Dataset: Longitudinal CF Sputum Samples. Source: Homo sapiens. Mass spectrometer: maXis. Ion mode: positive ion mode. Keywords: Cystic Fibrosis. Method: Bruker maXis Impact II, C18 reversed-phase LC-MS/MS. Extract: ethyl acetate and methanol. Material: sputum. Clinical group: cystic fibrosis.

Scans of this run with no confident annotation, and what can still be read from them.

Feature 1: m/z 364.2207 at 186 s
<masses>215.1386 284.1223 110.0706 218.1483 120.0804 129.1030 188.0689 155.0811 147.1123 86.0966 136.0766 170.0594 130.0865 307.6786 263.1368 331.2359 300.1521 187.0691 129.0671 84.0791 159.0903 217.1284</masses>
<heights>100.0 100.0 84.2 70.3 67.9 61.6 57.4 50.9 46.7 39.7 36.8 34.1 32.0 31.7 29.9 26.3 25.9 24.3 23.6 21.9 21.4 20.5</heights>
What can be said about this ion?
Best ion formula, uncertain: C19H30N3O4+. This scan alone may not settle the call.

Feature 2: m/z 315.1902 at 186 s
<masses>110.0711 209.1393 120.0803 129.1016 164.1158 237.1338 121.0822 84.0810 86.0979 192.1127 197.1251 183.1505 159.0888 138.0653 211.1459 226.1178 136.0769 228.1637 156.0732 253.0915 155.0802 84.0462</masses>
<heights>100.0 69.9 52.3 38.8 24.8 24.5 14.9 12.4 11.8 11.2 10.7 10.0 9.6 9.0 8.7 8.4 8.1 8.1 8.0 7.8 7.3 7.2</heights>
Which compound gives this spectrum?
Best ion formula, uncertain: C15H27N2O5+. This scan alone may not settle the call.

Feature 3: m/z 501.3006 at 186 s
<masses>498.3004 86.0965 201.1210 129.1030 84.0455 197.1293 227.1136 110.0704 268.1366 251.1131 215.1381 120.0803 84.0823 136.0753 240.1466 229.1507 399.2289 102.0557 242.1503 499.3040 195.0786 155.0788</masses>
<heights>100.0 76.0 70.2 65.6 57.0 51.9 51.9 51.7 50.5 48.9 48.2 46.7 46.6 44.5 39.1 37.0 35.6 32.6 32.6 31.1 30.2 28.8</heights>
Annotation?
By mass alone: 136.0753 C8H10NO+, 120.0803 C8H10N+, 110.0704 C5H8N3+, 86.0965 C5H12N+.

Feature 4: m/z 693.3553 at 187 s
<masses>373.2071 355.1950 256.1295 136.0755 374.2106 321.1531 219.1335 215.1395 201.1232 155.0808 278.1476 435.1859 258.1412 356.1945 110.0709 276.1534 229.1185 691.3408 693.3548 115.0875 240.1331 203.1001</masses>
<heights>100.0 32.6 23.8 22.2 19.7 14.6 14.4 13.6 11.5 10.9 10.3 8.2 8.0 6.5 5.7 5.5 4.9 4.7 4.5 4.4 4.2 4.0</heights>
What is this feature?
By mass alone: 136.0755 C8H10NO+, 110.0709 C5H8N3+.

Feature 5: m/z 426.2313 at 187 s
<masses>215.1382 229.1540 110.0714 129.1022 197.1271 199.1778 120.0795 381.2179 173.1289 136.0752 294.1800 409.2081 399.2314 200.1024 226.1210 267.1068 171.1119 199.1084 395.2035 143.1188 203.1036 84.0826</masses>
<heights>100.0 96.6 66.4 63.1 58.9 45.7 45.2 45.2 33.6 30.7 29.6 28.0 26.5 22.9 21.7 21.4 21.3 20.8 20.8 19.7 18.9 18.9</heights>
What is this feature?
By mass alone: 136.0752 C8H10NO+, 129.1022 C6H13N2O+.

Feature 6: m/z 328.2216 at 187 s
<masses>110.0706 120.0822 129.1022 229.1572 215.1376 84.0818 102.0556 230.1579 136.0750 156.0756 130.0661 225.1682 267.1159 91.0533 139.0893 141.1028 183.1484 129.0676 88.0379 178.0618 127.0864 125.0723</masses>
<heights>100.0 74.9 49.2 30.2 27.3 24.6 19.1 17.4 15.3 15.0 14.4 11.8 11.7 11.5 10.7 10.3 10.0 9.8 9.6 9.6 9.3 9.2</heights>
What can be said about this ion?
Tentatively Ile-Pro-Val, CCC(C)C(N)C(=O)N1CCCC1C(=O)NC(C(=O)O)C(C)C or a related isomer (C16H29N3O4, [M+H]+). This scan alone may not settle the call. (p = 0.51).
Annotated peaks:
- 229.1572 C14H19N3+•
- 183.1484 C10H19N2O+
- 156.0756 C6H10N3O2+
- 141.1028 C7H13N2O+
- 136.0750 C8H10NO+
- 129.1022 C6H13N2O+
- 127.0864 C6H11N2O+
- 110.0706 C5H8N3+
- 102.0556 C4H8NO2+
- 91.0533 C7H7+
Chance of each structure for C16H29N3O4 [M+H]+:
- Ile-Pro-Val, CCC(C)C(N)C(=O)N1CCCC1C(=O)NC(C(=O)O)C(C)C (22%)
- Leu-Pro-Val, CC(C)CC(N)C(=O)N1CCCC1C(=O)NC(C(=O)O)C(C)C (10%)
- none of these (68%)

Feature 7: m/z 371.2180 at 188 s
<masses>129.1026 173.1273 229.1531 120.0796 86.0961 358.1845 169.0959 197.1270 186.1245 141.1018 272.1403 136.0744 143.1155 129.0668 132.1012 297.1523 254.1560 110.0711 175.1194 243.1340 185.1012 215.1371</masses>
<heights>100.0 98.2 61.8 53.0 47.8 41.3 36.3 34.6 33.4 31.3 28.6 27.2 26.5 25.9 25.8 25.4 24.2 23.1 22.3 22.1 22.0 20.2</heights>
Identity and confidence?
By mass alone: 141.1018 C7H13N2O+, 129.1026 C6H13N2O+, 110.0711 C5H8N3+, 86.0961 C5H12N+.

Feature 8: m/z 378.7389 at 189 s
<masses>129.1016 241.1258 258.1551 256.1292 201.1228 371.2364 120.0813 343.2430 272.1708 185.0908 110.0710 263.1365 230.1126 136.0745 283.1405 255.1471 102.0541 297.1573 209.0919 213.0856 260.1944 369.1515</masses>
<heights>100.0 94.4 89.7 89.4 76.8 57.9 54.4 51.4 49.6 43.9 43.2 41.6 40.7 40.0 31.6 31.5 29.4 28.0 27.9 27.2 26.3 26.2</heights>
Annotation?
By mass alone: 110.0710 C5H8N3+, 102.0541 C4H8NO2+.

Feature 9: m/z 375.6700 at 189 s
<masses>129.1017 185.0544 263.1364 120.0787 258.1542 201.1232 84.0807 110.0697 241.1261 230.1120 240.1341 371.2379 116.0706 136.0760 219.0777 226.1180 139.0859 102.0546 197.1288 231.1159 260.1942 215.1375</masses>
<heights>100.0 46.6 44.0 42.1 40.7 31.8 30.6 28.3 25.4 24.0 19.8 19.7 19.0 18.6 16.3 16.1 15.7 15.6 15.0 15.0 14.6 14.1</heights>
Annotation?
By mass alone: 136.0760 C8H10NO+, 129.1017 C6H13N2O+, 116.0706 C5H10NO2+, 102.0546 C4H8NO2+, 84.0807 C5H10N+.

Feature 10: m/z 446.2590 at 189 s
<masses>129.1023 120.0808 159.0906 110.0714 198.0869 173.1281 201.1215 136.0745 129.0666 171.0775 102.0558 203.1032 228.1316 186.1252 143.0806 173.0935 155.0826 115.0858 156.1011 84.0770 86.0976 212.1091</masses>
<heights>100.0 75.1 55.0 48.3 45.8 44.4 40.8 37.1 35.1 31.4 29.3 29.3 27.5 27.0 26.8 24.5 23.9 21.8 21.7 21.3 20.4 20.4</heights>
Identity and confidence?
By mass alone: 173.1281 C8H17N2O2+, 143.0806 C6H11N2O2+, 129.1023 C6H13N2O+, 120.0808 C8H10N+, 115.0858 C5H11N2O+.

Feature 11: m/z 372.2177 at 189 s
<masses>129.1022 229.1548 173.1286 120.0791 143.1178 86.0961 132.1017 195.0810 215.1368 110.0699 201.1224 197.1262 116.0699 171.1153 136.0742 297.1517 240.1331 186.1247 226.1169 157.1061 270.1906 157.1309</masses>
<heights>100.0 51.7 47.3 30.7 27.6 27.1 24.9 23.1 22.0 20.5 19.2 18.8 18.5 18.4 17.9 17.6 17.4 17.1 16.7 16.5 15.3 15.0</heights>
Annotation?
By mass alone: 143.1178 C7H15N2O+, 132.1017 C6H14NO2+, 129.1022 C6H13N2O+, 116.0699 C5H10NO2+, 86.0961 C5H12N+.

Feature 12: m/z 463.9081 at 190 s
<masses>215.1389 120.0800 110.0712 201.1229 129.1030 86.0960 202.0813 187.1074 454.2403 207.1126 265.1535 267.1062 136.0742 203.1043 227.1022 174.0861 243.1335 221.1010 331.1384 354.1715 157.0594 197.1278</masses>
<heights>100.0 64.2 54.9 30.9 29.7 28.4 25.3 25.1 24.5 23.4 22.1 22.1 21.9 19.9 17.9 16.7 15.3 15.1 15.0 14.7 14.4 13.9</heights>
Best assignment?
By mass alone: 120.0800 C8H10N+, 110.0712 C5H8N3+, 86.0960 C5H12N+.

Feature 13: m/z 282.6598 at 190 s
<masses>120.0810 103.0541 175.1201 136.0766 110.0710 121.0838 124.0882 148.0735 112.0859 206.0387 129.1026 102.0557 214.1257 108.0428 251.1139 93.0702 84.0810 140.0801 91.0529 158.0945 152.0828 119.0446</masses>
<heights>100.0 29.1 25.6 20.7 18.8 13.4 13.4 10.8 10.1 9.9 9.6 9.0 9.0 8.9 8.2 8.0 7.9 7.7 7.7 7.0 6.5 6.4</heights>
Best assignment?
Unassigned.

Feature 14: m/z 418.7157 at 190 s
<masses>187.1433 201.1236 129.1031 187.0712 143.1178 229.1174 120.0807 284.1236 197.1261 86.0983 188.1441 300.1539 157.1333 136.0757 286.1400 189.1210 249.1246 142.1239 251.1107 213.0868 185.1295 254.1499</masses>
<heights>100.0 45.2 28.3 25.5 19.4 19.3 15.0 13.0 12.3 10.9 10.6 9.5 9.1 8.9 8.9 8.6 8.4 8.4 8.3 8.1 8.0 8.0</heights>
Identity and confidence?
By mass alone: 157.1333 C8H17N2O+, 143.1178 C7H15N2O+, 136.0757 C8H10NO+, 120.0807 C8H10N+.

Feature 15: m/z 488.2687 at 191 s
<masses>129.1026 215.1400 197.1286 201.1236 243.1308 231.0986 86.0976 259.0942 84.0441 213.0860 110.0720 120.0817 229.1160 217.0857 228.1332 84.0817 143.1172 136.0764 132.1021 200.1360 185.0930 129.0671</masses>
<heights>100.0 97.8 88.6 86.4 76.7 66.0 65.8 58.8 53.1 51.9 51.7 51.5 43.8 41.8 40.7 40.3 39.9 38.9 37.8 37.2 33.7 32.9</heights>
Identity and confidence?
Best ion formula, uncertain: C21H38N5O8+. This scan alone may not settle the call. (p = 0.62).
Annotated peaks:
- 259.0942 C13H13N3O3+•
- 229.1160 C8H15N5O3+•
- 228.1332 C10H18N3O3+
- 217.0857 C13H13O3+
- 213.0860 C9H13N2O4+
- 201.1236 C9H17N2O3+
- 197.1286 C10H17N2O2+
- 143.1172 C7H15N2O+
- 132.1021 C6H14NO2+
- 129.1026 C6H13N2O+
- 84.0441 C4H6NO+

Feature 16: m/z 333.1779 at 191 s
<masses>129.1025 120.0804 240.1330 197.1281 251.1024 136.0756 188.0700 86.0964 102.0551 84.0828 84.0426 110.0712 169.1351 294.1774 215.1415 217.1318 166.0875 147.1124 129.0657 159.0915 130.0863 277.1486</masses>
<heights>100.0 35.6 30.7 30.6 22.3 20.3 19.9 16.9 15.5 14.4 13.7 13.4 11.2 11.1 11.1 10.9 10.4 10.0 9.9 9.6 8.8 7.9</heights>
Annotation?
By mass alone: 147.1124 C6H15N2O2+, 136.0756 C8H10NO+, 130.0863 C6H12NO2+, 129.1025 C6H13N2O+, 129.0657 C5H9N2O2+, 120.0804 C8H10N+, 110.0712 C5H8N3+, 102.0551 C4H8NO2+, 86.0964 C5H12N+.

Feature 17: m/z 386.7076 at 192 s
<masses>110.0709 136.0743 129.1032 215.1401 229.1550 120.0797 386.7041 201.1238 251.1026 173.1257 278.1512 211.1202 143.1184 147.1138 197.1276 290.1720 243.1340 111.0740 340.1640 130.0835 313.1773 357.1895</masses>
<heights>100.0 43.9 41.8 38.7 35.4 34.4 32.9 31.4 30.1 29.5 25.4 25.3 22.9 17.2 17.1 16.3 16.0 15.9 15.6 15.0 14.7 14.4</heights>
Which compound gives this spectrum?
By mass alone: 110.0709 C5H8N3+.

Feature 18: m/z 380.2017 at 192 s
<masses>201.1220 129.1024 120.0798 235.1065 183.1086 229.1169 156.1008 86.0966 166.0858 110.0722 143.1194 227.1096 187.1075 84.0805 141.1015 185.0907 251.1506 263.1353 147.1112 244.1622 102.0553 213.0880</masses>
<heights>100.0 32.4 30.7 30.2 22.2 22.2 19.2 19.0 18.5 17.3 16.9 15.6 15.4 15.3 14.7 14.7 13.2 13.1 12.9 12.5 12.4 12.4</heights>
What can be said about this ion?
By mass alone: 129.1024 C6H13N2O+, 120.0798 C8H10N+, 102.0553 C4H8NO2+, 86.0966 C5H12N+, 84.0805 C5H10N+.

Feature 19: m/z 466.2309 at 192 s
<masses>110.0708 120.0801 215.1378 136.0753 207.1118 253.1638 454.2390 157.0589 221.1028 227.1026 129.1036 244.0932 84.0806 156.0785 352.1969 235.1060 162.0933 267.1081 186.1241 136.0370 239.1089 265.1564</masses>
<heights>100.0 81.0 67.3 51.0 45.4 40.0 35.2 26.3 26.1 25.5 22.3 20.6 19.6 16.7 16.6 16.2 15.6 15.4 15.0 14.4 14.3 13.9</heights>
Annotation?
By mass alone: 136.0753 C8H10NO+, 120.0801 C8H10N+, 110.0708 C5H8N3+, 84.0806 C5H10N+.

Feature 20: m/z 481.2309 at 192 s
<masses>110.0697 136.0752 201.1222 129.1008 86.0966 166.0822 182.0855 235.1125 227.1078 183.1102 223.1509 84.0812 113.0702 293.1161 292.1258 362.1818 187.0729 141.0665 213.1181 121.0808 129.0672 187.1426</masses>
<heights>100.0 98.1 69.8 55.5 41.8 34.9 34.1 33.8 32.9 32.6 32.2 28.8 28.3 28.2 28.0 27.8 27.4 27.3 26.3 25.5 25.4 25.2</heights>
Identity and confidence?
By mass alone: 136.0752 C8H10NO+, 113.0702 C5H9N2O+, 86.0966 C5H12N+, 84.0812 C5H10N+.

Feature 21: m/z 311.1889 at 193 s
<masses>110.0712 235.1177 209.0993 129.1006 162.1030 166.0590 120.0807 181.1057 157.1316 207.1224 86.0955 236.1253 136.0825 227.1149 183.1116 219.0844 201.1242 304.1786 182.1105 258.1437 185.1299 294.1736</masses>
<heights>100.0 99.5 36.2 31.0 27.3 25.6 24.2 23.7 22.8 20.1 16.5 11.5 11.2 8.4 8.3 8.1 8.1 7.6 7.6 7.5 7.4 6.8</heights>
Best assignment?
By mass alone: 120.0807 C8H10N+, 110.0712 C5H8N3+.

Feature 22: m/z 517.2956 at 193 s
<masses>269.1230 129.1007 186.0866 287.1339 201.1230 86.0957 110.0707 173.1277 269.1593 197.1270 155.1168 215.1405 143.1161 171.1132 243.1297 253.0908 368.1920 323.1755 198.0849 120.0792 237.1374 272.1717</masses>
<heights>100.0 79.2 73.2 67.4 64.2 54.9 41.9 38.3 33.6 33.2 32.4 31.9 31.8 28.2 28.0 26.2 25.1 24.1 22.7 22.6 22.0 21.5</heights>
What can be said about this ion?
By mass alone: 110.0707 C5H8N3+, 86.0957 C5H12N+.
